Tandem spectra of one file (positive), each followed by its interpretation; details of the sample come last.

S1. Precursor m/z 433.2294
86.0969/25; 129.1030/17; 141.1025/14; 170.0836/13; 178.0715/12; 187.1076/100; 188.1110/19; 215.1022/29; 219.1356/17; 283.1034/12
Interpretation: Small ions: 141.1025 C7H13N2O+, 129.1030 C6H13N2O+, 86.0969 C5H12N+. RT = 91 s

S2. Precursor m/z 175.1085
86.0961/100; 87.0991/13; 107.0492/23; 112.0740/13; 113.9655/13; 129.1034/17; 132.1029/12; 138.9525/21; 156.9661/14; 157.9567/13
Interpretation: Tentative composition C7H15N2O3+. RT = 95 s

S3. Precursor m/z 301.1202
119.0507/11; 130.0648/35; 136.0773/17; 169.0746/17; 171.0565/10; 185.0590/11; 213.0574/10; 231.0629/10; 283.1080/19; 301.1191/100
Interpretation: Mass differences fit H2O to 283.1080. Small ions: 130.0648 C9H8N+. RT = 96 s

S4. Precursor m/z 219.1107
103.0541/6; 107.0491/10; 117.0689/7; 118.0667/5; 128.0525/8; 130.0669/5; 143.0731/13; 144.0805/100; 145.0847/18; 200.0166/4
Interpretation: Small ions: 144.0805 C10H10N+, 117.0689 C9H9+, 103.0541 C8H7+. RT = 96 s

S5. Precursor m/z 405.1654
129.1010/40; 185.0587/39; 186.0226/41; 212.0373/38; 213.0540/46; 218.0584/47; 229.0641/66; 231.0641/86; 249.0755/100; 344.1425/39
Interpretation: No annotation. RT = 107 s

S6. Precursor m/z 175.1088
75.9466/10; 86.0964/100 "C5H12N+ (C2H3NO3 lost)"; 87.1000/16; 105.0714/9; 116.9292/19; 117.0626/10; 129.1051/10; 131.0675/9; 133.0633/9; 134.9475/11
Interpretation: The ion is C7H15N2O3+. A better scan would help confirm this. (p = 0.93). RT = 109 s

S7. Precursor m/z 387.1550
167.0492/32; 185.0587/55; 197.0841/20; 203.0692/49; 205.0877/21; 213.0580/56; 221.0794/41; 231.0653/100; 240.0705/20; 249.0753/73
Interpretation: Not annotated. RT = 110 s

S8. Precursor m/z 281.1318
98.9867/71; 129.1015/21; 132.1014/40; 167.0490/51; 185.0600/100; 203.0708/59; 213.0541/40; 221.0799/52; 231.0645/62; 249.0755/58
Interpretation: Unassigned. RT = 111 s

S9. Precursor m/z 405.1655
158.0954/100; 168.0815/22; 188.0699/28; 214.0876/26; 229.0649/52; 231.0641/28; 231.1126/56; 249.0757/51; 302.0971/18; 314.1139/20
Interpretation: Small ions: 158.0954 C11H12N+. RT = 113 s

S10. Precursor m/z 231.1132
108.0446/26 "C6H6NO+"; 130.0650/29 "C9H8N+"; 143.0727/91 "C10H9N+•"; 144.0803/30 "C10H10N+ (C3H5NO2 lost)"; 154.0650/28 "C11H8N+ (C2H7NO2 lost)"; 156.0809/32 "C11H10N+ (C2H5NO2 lost)"; 158.0270/45; 158.0970/100 "C11H12N+ (C2H3NO2 lost)"; 168.0811/56 "C12H10N+ (CH5NO2 lost)"; 212.0364/70
Interpretation: Likely Tetrahydroharman-3-carboxylic acid, CC1NC(C(=O)O)Cc2c1[nH]c1ccccc21 or a close isomer (C13H14N2O2, [M+H]+). (p = 0.74). RT = 114 s.
Candidates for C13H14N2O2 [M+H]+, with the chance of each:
- Tetrahydroharman-3-carboxylic acid, CC1NC(C(=O)O)Cc2c1[nH]c1ccccc21: 44%
- CC1c2c([nH]c3ccccc23)CNC1C(=O)O: 4%
- CC1NCC(C(=O)O)c2c1[nH]c1ccccc21: 4%
- something else: 48%

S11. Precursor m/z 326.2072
84.0800/11 "C5H10N+"; 110.0700/9; 136.0754/24 "C8H10NO+"; 142.0502/9 "C6H8NO3+"; 167.1193/9; 203.0700/9; 229.1547/100 "C11H21N2O3+ (C5H7NO lost)"; 230.1552/12; 231.0630/15; 326.2055/10 "C16H28N3O4+ precursor"
Interpretation: Ion C16H28N3O4+, likely [M+H]+ of C16H27N3O4; structure open. A better scan would help confirm this. (p = 0.75). RT = 116 s.
Candidates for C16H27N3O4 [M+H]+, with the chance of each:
- Pro-Pro-Ile, CCC(C)C(NC(=O)C1CCCN1C(=O)C1CCCN1)C(=O)O: 14%
- Pro-Pro-Leu, CC(C)CC(NC(=O)C1CCCN1C(=O)C1CCCN1)C(=O)O: 13%
- CC(C)C(NC(=O)C1CCN(C(=O)C2CCCN2)CC1)C(=O)O: 5%
- something else: 68%

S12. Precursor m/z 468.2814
129.1022/31 "C6H13N2O+"; 130.0877/17; 136.0775/19; 147.1121/45 "C6H15N2O2+"; 181.0970/100 "C9H13N2O2+"; 193.0953/18; 209.0916/63 "C10H13N2O3+"; 229.0987/26; 260.1971/21 "C12H26N3O3+"; 468.2816/91 "C22H38N5O6+ precursor"
Interpretation: Tentative composition C22H38N5O6+. (p = 0.86). RT = 118 s.
Candidates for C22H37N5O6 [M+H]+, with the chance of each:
- CC(C)CC(NC(=O)C1CCCN1C(=O)C1CCC(=O)N1)C(=O)NC(CCCCN)C(=O)O (in silico): 11%
- CC(C)CC(NC(=O)C(CCCCN)NC(=O)C1CCCN1C(=O)C1CCC(=O)N1)C(=O)O (in silico): 4%
- something else: 85%

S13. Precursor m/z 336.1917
84.0807/24 "C5H10N+"; 103.0546/10 "C8H7+"; 110.0692/8; 120.0806/59 "C8H10N+"; 129.1022/100 "C6H13N2O+"; 130.0848/12; 142.0843/12; 227.1404/8; 231.1516/8; 234.1235/10 "C12H16N3O2+"
Interpretation: Ion C17H26N3O4+, likely [M+H]+ of C17H25N3O4; structure open. (p = 0.82). RT = 123 s.
Candidates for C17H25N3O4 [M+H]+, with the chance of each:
- CC(=O)NC(Cc1ccccc1)C(=O)NC(CCCCN)C(=O)O: 38%
- something else: 62%

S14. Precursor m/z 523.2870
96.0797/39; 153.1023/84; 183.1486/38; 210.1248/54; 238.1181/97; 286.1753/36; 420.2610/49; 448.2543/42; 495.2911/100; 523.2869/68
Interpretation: Mass differences fit CO to 495.2911, C2H5NO2 to 448.2543. Small ions: 153.1023 C8H13N2O+. RT = 126 s

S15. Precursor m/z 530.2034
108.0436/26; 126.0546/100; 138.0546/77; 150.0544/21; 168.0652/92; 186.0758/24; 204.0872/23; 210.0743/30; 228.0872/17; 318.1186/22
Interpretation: Not annotated. RT = 133 s

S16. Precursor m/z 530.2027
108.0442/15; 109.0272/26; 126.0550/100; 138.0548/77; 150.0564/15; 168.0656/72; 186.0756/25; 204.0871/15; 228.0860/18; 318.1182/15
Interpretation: Unknown. RT = 133 s

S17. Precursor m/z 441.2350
102.0552/14 "C4H8NO2+"; 116.0719/22; 129.1029/13 "C6H13N2O+"; 178.0718/33 "C6H12NO5+"; 196.0605/12 "C9H10NO4+"; 201.1219/14 "C9H17N2O3+"; 203.0378/20; 212.1049/19; 213.1230/100 "C10H17N2O3+"; 309.1104/14 "C17H15N3O3+•"
Interpretation: Tentative composition C20H33N4O7+. This spectrum alone may not be enough to confirm it. (p = 0.50). RT = 136 s

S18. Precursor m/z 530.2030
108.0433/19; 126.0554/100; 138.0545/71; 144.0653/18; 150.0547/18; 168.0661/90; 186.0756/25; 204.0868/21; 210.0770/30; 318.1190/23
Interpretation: Small ions: 168.0661 C8H10NO3+, 144.0653 C6H10NO3+, 126.0554 C6H8NO2+. RT = 137 s

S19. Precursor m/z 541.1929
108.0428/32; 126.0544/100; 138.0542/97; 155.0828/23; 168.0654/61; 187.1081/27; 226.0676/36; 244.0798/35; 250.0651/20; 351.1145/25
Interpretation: Unknown. RT = 137 s

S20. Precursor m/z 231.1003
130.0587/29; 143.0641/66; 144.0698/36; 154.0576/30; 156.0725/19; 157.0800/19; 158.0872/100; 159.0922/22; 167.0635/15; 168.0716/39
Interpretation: Not annotated. RT = 146 s

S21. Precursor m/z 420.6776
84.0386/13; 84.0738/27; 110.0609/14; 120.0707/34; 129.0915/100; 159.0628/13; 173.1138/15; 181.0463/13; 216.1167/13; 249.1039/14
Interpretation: Small ions: 129.0915 C7H13O2+, 110.0609 C6H8NO+. RT = 153 s

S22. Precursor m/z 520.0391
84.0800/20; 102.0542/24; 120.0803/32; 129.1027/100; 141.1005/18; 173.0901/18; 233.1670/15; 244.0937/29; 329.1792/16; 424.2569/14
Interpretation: Small ions: 129.1027 C6H13N2O+, 120.0803 C8H10N+, 102.0542 C4H8NO2+, 84.0800 C5H10N+. RT = 246 s

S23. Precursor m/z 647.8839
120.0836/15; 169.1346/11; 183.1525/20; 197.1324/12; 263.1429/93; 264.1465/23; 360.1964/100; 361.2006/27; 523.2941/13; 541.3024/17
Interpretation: Unknown. RT = 251 s

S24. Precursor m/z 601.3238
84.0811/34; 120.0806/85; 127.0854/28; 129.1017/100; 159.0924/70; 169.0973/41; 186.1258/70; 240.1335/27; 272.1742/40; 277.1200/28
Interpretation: Small ions: 120.0806 C8H10N+, 84.0811 C5H10N+. RT = 259 s

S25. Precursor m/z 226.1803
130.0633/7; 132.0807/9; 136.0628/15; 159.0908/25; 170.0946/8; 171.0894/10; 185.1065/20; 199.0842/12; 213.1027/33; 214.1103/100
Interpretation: Tentative composition C13H24NO2+. Some main peaks are unassigned, so the spectrum may be mixed. RT = 279 s

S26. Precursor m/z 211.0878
142.0645/14 "C10H8N+ (C3H3NO lost)"; 166.0668/13; 167.0616/26; 168.0685/15 "C11H8N2+•"; 169.0755/91 "C11H9N2+ (C2H2O lost)"; 170.0796/31; 185.0714/25 "C11H9N2O+ (C2H2 lost)"; 193.0753/100 "C13H9N2+ (H2O lost)"; 194.0788/15; 211.0868/42 "C13H11N2O+ precursor"
Interpretation: Ion C13H11N2O+, likely [M+H]+ of C13H10N2O; structure open. (p = 0.82). RT = 286 s.
Candidates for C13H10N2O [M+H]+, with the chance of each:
- 1-acetyl beta carboline, CC(=O)c1nccc2c1[nH]c1ccccc12: 22%
- something else: 78%

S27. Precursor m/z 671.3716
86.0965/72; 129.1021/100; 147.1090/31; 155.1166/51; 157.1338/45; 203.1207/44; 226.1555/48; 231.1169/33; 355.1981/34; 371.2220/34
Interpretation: Small ions: 157.1338 C8H17N2O+, 86.0965 C5H12N+. RT = 294 s

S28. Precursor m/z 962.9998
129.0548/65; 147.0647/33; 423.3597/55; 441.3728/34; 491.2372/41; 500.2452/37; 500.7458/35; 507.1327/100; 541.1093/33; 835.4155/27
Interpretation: Small ions: 129.0548 C6H9O3+. RT = 320 s

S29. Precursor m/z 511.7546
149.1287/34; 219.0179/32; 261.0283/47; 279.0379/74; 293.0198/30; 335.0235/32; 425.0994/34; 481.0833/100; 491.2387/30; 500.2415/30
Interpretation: No annotation. RT = 323 s

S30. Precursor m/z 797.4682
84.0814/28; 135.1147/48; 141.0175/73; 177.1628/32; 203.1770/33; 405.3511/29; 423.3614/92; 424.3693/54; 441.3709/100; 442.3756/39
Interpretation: Small ions: 84.0814 C5H10N+. RT = 329 s

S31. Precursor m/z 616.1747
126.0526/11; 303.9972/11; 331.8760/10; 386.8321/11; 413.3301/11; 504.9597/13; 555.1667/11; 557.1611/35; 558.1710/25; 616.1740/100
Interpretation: No confident match or formula. RT = 365 s

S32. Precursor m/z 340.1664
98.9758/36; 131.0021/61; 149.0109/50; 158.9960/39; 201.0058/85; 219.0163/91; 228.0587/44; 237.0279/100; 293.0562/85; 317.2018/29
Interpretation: Probably not a sample metabolite as such: calcium adduct ion, CaC12H30NO7+. (p = 0.55). RT = 367 s

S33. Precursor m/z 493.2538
91.0560/12; 109.1011/17 "C8H13+"; 120.0832/14; 123.1171/15 "C9H15+"; 176.9968/14; 195.0027/100 "C3H9NaO6P+"; 196.0078/15; 243.2313/14 "C15H31O2+"; 261.0226/11; 299.2564/38 "C18H35O3+"
Interpretation: A weak lead: LPG 15:0, C21H43O9P, [M+Na]+. A better scan would help confirm this. (p = 0.69). RT = 370 s

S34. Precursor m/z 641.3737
81.0700/16 "C6H9+"; 111.1138/14; 123.1183/15; 138.1407/14; 145.0499/13 "C6H9O4+"; 225.2235/22; 243.2314/23 "C15H31O2+"; 299.2577/100 "C18H35O3+"; 300.2625/28; 317.2720/16
Interpretation: Tentative composition C30H57O14+. RT = 370 s

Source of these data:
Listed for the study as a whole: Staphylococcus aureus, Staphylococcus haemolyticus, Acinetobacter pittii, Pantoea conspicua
Acquired on: maXis
Method: C18 reversed phase, positive mode, maXis Impact
Extract: 50% methanol
Material: bacterial isolate extract
Project: Metabolome vs Metagenome Project
Keywords: Bacteria, ISS
